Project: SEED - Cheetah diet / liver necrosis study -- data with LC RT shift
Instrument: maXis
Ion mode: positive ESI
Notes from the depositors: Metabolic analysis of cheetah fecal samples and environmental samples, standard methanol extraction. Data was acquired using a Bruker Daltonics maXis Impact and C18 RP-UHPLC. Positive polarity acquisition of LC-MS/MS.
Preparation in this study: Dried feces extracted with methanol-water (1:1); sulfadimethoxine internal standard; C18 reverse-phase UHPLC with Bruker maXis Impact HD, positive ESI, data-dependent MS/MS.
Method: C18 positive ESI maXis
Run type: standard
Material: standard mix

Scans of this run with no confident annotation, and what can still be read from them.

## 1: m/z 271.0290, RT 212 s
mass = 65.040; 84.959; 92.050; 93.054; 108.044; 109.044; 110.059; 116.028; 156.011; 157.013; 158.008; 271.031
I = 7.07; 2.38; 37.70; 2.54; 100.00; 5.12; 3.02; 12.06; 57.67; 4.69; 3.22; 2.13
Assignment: Candidate ion formulas, none certain: C12H7N4O2S+, score 0.28.

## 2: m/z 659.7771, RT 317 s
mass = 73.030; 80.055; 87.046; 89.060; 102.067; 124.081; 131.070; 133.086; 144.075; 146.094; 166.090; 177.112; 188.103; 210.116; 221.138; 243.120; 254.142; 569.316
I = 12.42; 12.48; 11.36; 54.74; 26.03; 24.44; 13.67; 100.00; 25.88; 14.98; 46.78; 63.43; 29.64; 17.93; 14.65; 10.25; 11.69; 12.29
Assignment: Small ions: 133.086 C6H13O3+, 89.060 C4H9O2+. Commonly read as 133.086 (polyethylene glycol unit), 89.060 (polyethylene glycol unit), though other structures fit.

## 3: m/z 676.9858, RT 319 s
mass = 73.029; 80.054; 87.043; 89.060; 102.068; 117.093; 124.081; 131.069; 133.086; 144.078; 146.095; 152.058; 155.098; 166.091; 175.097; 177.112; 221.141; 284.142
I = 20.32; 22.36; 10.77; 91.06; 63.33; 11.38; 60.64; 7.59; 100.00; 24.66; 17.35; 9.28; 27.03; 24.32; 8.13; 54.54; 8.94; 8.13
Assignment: Small ions: 133.086 C6H13O3+, 89.060 C4H9O2+, 73.029 C3H5O2+. Commonly read as 133.086 (polyethylene glycol unit), 89.060 (polyethylene glycol unit), though other structures fit.

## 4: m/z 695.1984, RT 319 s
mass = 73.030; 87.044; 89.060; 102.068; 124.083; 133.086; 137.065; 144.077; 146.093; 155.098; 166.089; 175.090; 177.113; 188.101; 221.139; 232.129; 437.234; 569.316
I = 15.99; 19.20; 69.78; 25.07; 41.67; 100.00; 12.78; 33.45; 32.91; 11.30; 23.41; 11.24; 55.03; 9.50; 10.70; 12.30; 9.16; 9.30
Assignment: Small ions: 133.086 C6H13O3+, 89.060 C4H9O2+, 87.044 C4H7O2+. Commonly read as 133.086 (polyethylene glycol unit), 89.060 (polyethylene glycol unit), though other structures fit.
